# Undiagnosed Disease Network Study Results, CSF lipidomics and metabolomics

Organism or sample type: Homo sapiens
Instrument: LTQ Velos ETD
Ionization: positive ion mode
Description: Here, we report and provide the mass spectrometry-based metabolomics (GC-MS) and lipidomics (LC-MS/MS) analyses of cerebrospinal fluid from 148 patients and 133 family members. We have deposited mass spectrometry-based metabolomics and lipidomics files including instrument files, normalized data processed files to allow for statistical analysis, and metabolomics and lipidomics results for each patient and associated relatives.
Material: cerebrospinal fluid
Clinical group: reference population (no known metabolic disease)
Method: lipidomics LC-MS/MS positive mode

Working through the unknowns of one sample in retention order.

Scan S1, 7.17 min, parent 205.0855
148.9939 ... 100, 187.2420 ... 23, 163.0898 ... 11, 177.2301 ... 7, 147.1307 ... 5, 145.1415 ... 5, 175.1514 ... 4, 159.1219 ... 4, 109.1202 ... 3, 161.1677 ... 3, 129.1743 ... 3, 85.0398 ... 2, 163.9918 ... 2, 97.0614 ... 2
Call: Best ion formula, uncertain: C12H13O3+. This scan alone may not settle the call. Much of the strong signal is not assigned to this ion.

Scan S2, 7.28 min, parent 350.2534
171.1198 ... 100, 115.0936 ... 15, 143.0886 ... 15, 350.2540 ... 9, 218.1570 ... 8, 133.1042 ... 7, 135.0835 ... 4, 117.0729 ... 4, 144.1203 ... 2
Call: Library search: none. Candidate ion formulas, none certain: C21H36NOS+, score 0.43.

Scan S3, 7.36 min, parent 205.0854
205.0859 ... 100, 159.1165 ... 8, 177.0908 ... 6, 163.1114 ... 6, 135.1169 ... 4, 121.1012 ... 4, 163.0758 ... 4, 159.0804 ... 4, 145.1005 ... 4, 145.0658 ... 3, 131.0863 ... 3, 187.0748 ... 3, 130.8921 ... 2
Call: Ion formula C12H13O3+; adduct and structure open. Confidence 0.92.
Assigned peaks: 121.1012: C9H13+ loss of C3O3; 131.0863: C10H11+ loss of C2H2O3; 145.0658: C10H9O+ loss of C2H4O2; 159.0804: C11H11O+ loss of CH2O2; 163.0758: C10H11O2+ loss of C2H2O; 177.0908: C11H13O2+ loss of CO; 187.0748: C12H11O2+ loss of H2O; 205.0859: C12H13O3+ (precursor)

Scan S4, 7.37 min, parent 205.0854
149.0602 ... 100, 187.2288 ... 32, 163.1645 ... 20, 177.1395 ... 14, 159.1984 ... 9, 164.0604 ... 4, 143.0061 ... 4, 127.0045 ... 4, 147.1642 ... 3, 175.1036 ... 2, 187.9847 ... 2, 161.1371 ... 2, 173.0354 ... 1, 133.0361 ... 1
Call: Best ion formula, uncertain: C12H13O3+. This scan alone may not settle the call. Confidence 0.81.
Assigned peaks: 149.0602: C9H9O2+ loss of C3H4O

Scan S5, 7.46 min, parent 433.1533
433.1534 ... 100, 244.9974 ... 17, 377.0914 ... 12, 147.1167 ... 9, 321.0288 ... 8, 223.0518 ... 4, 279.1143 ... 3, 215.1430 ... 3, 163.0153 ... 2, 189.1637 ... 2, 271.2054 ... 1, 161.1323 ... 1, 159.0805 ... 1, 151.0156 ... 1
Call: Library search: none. Candidate ion formulas, none certain: C20H25N4O5S+, score 0.21. Precursor loses C4H8 to 377.0914.

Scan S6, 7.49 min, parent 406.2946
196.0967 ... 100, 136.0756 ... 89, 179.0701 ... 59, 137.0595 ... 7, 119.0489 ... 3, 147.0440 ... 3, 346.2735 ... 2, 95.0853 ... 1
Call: [M+H]+ of C24H39NO4; probably methyl 3-(4-hydroxyphenyl)-2-(tetradecanoylamino)propanoate, CCCCCCCCCCCCCC(=O)NC(Cc1ccc(O)cc1)C(=O)OC or a near isomer. Confidence 0.72.
Assigned peaks: 136.0756: C8H10NO+; 137.0595: C8H9O2+; 179.0701: C10H11O3+; 196.0967: C10H14NO3+
Ranked candidates for C24H39NO4 [M+H]+: 0.72 methyl 3-(4-hydroxyphenyl)-2-(tetradecanoylamino)propanoate, CCCCCCCCCCCCCC(=O)NC(Cc1ccc(O)cc1)C(=O)OC; 0.04 CCCCCCC(CCCCCC)C(=O)NC(Cc1ccc(O)cc1)C(=O)OC; 0.24 something else

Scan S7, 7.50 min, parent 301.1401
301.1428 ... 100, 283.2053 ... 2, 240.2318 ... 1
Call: Ion formula C16H22NaO4+; adduct and structure open. This ion alone may not settle the call.

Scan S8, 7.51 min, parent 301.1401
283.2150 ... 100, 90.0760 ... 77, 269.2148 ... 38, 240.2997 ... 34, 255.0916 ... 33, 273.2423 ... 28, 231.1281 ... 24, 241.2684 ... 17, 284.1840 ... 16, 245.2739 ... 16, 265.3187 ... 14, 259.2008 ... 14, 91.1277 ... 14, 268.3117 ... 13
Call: Best ion formula, uncertain: C16H22NaO4+. This ion alone may not settle the call.
